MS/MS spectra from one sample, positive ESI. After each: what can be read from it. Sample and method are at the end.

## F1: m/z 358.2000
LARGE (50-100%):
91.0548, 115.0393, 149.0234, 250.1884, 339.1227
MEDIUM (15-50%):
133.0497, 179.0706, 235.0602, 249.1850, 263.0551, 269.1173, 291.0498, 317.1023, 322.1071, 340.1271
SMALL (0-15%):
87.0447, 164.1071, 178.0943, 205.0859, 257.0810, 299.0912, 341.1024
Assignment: C21H28NO4+; most likely C21H24O4 as [M+NH4]+. No structure assigned. This scan alone may not settle the call. (p = 0.86). Retention 29.4 min.
Annotated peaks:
m/z 269.1173 C17H17O3+ loss of C4H11NO
m/z 257.0810 C15H13O4+
m/z 249.1850 C16H25O2+
m/z 205.0859 C12H13O3+
m/z 179.0706 C10H11O3+
m/z 164.1071 C10H14NO+
m/z 149.0234 C8H5O3+
m/z 133.0497 C5H9O4+
m/z 115.0393 C5H7O3+
m/z 91.0548 C7H7+
m/z 87.0447 C4H7O2+

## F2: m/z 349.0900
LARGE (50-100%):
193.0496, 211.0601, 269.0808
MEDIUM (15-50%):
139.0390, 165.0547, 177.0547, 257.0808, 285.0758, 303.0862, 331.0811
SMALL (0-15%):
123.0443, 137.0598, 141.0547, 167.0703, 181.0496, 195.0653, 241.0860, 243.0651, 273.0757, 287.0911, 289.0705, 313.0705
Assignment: C17H17O8+; most likely C17H16O8 as [M+H]+. No structure assigned. (p = 0.84). Retention 29.5 min.
Annotated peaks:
m/z 331.0811 C17H15O7+ loss of H2O
m/z 313.0705 C17H13O6+ loss of 2 H2O
m/z 303.0862 C16H15O6+ loss of CH2O2
m/z 289.0705 C15H13O6+ loss of C2H4O2
m/z 287.0911 C16H15O5+ loss of CH2O3
m/z 285.0758 C16H13O5+ loss of CH2O2 + H2O
m/z 273.0757 C15H13O5+ loss of C2H4O3
m/z 269.0808 C16H13O4+ loss of CH4O4
m/z 257.0808 C15H13O4+ loss of C2H4O4
m/z 243.0651 C14H11O4+
m/z 241.0860 C15H13O3+
m/z 211.0601 C10H11O5+
m/z 195.0653 C10H11O4+
m/z 193.0496 C10H9O4+
m/z 181.0496 C9H9O4+
m/z 177.0547 C10H9O3+
m/z 167.0703 C9H11O3+
m/z 165.0547 C9H9O3+
m/z 141.0547 C7H9O3+
m/z 139.0390 C7H7O3+
m/z 137.0598 C8H9O2+
m/z 123.0443 C7H7O2+

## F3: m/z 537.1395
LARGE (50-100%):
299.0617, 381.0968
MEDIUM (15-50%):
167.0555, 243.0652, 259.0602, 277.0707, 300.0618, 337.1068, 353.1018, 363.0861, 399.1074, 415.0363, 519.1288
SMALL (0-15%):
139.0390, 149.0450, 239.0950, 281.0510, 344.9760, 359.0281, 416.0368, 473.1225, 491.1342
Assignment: C28H25O11+; most likely C28H24O11 as [M+H]+. No structure assigned. (p = 0.78). Retention 29.1 min.
Annotated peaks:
m/z 519.1288 C28H23O10+ loss of H2O
m/z 491.1342 C27H23O9+ loss of CH2O2
m/z 473.1225 C27H21O8+ loss of CH2O2 + H2O
m/z 416.0368 C19H12O11+•
m/z 399.1074 C21H19O8+
m/z 381.0968 C21H17O7+
m/z 363.0861 C21H15O6+
m/z 353.1018 C20H17O6+
m/z 337.1068 C20H17O5+
m/z 299.0617 C9H15O11+
m/z 281.0510 C9H13O10+
m/z 277.0707 C14H13O6+
m/z 259.0602 C14H11O5+
m/z 243.0652 C14H11O4+
m/z 167.0555 C5H11O6+
m/z 149.0450 C5H9O5+
m/z 139.0390 C7H7O3+

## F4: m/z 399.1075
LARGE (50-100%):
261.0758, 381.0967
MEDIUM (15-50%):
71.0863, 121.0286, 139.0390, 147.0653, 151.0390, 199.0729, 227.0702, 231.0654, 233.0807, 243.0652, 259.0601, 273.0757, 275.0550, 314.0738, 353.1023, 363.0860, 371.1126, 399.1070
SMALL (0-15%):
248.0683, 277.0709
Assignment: C21H19O8+; most likely C21H18O8 as [M+H]+. No structure assigned. (p = 0.85). Retention 29.2 min.
Annotated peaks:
m/z 399.1070 precursor
m/z 381.0967 C21H17O7+ loss of H2O
m/z 371.1126 C20H19O7+ loss of CO
m/z 363.0860 C21H15O6+ loss of 2 H2O
m/z 353.1023 C20H17O6+ loss of CH2O2
m/z 277.0709 C14H13O6+
m/z 275.0550 C14H11O6+
m/z 273.0757 C15H13O5+
m/z 261.0758 C14H13O5+
m/z 259.0601 C14H11O5+
m/z 248.0683 C13H12O5+•
m/z 243.0652 C14H11O4+
m/z 233.0807 C13H13O4+
m/z 231.0654 C13H11O4+
m/z 227.0702 C14H11O3+
m/z 151.0390 C8H7O3+
m/z 147.0653 C6H11O4+
m/z 139.0390 C7H7O3+
m/z 121.0286 C7H5O2+
m/z 71.0863 C5H11+

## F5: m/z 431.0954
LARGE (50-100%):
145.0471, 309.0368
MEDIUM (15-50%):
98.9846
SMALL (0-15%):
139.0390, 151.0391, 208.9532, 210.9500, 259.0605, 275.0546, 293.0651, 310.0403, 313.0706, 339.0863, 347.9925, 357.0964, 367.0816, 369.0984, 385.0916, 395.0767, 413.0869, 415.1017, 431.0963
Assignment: Formula candidates: C19H20NaO10+ 0.66. Top candidate: [M+Na]+ of C19H20O10. Assuming C19H20NaO10+: fragment formulas: 413.0869 C19H18NaO9+, 367.0816 C18H16NaO7+, 309.0368 C15H10NaO6+, 275.0546 C12H12NaO6+, 145.0471 C4H10NaO4+. Retention 29.1 min.

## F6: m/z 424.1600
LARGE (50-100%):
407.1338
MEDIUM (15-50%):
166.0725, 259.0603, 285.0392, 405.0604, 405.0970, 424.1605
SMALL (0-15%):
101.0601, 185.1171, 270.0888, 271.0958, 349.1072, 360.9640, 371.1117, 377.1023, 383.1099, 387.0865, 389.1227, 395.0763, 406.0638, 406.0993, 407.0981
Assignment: Precursor loses NH3 to 407.1338. Low-mass fragments fit 101.0601 C5H9O2+. Retention 29.6 min.

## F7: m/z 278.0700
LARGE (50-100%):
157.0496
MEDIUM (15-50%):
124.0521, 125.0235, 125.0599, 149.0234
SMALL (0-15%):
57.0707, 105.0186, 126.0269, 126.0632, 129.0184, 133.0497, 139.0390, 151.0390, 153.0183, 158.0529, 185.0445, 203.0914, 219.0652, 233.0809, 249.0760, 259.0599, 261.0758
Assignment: Low-mass fragments fit 125.0235 C6H5O3+. Formula candidates: C10H16NO6S+ 0.19. Retention 29.3 min.

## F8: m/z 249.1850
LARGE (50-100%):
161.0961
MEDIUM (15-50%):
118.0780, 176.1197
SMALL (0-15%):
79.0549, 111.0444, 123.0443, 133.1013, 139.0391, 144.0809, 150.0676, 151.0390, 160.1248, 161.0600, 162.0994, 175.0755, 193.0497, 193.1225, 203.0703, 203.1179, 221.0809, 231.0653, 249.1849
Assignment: C16H25O2+; most likely C16H24O2 as [M+H]+. No structure assigned. (p = 0.75). Retention 29.2 min.
Annotated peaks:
m/z 249.1849 precursor
m/z 176.1197 C12H16O+•
m/z 161.0961 C11H13O+ loss of C5H12O
m/z 160.1248 C12H16+•
m/z 150.0676 C9H10O2+•
m/z 133.1013 C10H13+
m/z 118.0780 C9H10+•

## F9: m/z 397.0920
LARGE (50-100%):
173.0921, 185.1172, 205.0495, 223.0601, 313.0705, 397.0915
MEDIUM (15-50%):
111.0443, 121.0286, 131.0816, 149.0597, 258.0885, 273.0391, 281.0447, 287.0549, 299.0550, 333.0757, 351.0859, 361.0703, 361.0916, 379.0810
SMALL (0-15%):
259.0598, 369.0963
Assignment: C21H17O8+; most likely C21H16O8 as [M+H]+. No structure assigned. (p = 0.80). Retention 29.5 min.
Annotated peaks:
m/z 397.0915 precursor
m/z 379.0810 C21H15O7+ loss of H2O
m/z 361.0703 C21H13O6+ loss of 2 H2O
m/z 351.0859 C20H15O6+ loss of CH2O2
m/z 333.0757 C20H13O5+ loss of CH2O2 + H2O
m/z 313.0705 C17H13O6+ loss of C4H4O2
m/z 299.0550 C16H11O6+ loss of C5H6O2
m/z 287.0549 C15H11O6+
m/z 281.0447 C16H9O5+
m/z 273.0391 C14H9O6+
m/z 259.0598 C14H11O5+
m/z 258.0885 C15H14O4+•
m/z 223.0601 C11H11O5+
m/z 205.0495 C11H9O4+
m/z 149.0597 C9H9O2+
m/z 121.0286 C7H5O2+
m/z 111.0443 C6H7O2+

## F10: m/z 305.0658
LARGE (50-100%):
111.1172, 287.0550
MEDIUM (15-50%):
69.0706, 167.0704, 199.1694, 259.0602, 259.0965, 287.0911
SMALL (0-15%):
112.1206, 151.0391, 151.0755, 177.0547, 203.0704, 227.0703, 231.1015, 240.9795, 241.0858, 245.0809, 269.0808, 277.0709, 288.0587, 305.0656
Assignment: C15H13O7+; most likely C15H12O7 as [M+H]+. No structure assigned. Much of the strong signal is not assigned to this ion. Retention 29.4 min.

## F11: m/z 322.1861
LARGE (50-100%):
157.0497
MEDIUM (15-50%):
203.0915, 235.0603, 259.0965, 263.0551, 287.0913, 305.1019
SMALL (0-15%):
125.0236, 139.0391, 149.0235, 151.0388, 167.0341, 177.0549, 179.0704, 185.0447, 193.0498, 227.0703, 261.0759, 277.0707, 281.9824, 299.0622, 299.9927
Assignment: C14H28NO7+; most likely C14H24O7 as [M+NH4]+. No structure assigned. Much of the strong signal is not assigned to this ion. Retention 29.2 min.

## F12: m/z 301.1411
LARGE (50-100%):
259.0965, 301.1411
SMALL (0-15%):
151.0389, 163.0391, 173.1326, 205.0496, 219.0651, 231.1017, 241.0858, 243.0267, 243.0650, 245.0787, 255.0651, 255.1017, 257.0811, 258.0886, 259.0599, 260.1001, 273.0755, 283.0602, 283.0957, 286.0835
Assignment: Best ion formula, uncertain: C16H22NaO4+. Retention 29.7 min.

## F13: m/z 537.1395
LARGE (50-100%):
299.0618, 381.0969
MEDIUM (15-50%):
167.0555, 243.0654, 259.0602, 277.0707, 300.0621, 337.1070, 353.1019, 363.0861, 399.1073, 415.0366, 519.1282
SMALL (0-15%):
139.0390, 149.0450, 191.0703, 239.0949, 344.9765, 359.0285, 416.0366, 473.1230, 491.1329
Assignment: C28H25O11+; most likely C28H24O11 as [M+H]+. No structure assigned. (p = 0.78). Retention 29.7 min.
Annotated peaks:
m/z 519.1282 C28H23O10+ loss of H2O
m/z 491.1329 C27H23O9+ loss of CH2O2
m/z 473.1230 C27H21O8+ loss of CH2O2 + H2O
m/z 399.1073 C21H19O8+
m/z 381.0969 C21H17O7+
m/z 363.0861 C21H15O6+
m/z 353.1019 C20H17O6+
m/z 337.1070 C20H17O5+
m/z 299.0618 C9H15O11+
m/z 277.0707 C14H13O6+
m/z 259.0602 C14H11O5+
m/z 243.0654 C14H11O4+
m/z 191.0703 C11H11O3+
m/z 167.0555 C5H11O6+
m/z 149.0450 C5H9O5+
m/z 139.0390 C7H7O3+

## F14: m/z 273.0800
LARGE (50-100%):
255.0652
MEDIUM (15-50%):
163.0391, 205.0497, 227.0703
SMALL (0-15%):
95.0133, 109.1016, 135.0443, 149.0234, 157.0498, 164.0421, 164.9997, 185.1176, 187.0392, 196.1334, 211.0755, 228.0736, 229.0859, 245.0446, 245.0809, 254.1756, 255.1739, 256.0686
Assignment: Reads as calcium adduct ion (CaC14H17O3+). (p = 0.57). Retention 29.3 min.

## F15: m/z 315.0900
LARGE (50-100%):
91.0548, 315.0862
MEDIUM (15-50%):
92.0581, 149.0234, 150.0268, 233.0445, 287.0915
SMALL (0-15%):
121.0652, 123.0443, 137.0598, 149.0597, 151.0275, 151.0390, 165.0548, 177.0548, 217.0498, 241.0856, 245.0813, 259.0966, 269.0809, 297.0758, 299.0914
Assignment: Low-mass fragments fit 123.0443 C7H7O2+, 91.0548 C7H7+. Commonly read as 91.0548 (benzyl or tropylium), though other structures fit. Retention 29.2 min.

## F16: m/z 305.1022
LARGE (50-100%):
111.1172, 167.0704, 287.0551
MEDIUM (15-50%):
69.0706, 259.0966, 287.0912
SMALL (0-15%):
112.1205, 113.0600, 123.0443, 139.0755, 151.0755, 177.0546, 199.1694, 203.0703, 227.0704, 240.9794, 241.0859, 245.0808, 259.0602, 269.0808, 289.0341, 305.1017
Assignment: C16H17O6+; most likely C16H16O6 as [M+H]+. No structure assigned. (p = 0.91). Retention 29.7 min.
Annotated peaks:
m/z 305.1017 precursor
m/z 287.0912 C16H15O5+ loss of H2O
m/z 269.0808 C16H13O4+ loss of 2 H2O
m/z 259.0966 C15H15O4+ loss of CH2O2
m/z 259.0602 C14H11O5+ loss of C2H6O
m/z 245.0808 C14H13O4+ loss of C2H4O2
m/z 241.0859 C15H13O3+ loss of CH2O2 + H2O
m/z 227.0704 C14H11O3+ loss of C2H6O3
m/z 203.0703 C12H11O3+
m/z 177.0546 C10H9O3+
m/z 167.0704 C9H11O3+
m/z 151.0755 C9H11O2+
m/z 139.0755 C8H11O2+
m/z 123.0443 C7H7O2+
m/z 113.0600 C6H9O2+
m/z 69.0706 C5H9+

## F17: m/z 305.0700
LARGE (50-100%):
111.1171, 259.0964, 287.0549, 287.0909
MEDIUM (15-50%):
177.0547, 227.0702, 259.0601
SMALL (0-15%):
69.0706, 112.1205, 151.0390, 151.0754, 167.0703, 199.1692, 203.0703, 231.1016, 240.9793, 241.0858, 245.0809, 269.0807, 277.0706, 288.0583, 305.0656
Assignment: Reads as metal adduct ion. (p = 0.56). Retention 29.1 min.

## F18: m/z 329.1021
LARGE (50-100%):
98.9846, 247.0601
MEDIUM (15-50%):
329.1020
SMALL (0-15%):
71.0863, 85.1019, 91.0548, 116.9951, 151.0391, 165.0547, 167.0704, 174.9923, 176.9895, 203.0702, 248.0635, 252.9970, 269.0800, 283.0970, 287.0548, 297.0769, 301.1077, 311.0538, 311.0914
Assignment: C18H17O6+; most likely C18H16O6 as [M+H]+. No structure assigned. (p = 0.87). Retention 29.5 min.
Annotated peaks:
m/z 329.1020 precursor
m/z 311.0914 C18H15O5+ loss of H2O
m/z 247.0601 C13H11O5+ loss of C5H6O

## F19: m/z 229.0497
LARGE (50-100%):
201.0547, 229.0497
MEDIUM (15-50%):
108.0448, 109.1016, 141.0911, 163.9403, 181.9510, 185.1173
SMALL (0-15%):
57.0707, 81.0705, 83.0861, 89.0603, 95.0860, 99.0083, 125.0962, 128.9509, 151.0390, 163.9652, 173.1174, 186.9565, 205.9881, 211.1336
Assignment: Best ion formula, uncertain: C13H9O4+. Retention 29.2 min.

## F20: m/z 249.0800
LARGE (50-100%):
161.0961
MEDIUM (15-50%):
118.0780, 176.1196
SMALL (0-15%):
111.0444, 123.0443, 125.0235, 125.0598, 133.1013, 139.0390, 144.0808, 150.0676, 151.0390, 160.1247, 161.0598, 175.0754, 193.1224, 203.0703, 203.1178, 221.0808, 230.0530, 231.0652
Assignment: Formula candidates: C13H14ClN2O+ 0.10. Retention 29.2 min.

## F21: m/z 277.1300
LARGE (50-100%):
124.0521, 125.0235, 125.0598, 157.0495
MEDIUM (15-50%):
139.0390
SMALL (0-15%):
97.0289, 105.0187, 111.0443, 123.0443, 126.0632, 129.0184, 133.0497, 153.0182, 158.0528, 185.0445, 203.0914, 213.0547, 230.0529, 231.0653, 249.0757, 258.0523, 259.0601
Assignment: Tentatively Triethyl citrate, CCOC(=O)CC(O)(CC(=O)OCC)C(=O)OCC or a related isomer (C12H20O7, [M+H]+). (p = 0.65). Retention 29.1 min.
Chance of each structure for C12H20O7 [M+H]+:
37% Triethyl citrate, CCOC(=O)CC(O)(CC(=O)OCC)C(=O)OCC
63% none of these
Annotated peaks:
m/z 157.0495 C7H9O4+
m/z 139.0390 C7H7O3+
m/z 125.0598 C7H9O2+
m/z 125.0235 C6H5O3+
m/z 124.0521 C7H8O2+•

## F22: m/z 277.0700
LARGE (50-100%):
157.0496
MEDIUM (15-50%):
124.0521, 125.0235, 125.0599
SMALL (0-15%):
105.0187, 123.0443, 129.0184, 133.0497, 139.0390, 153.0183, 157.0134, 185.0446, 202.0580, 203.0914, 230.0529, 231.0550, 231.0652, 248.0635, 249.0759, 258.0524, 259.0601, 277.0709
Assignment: Best ion formula, uncertain: C14H13O6+. (p = 0.53). Retention 29.3 min.
Annotated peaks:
m/z 277.0709 precursor
m/z 259.0601 C14H11O5+ loss of H2O
m/z 157.0496 C7H9O4+
m/z 153.0183 C7H5O4+
m/z 139.0390 C7H7O3+
m/z 125.0599 C7H9O2+
m/z 125.0235 C6H5O3+
m/z 124.0521 C7H8O2+•

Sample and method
Organism: Aspergillus nidulans
MS platform: Q Exactive
Preparation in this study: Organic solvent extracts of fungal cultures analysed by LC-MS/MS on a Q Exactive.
This injection: strain: FGSC A4; genotype: rpdA knockdown; extract: organic solvent extract
Dataset: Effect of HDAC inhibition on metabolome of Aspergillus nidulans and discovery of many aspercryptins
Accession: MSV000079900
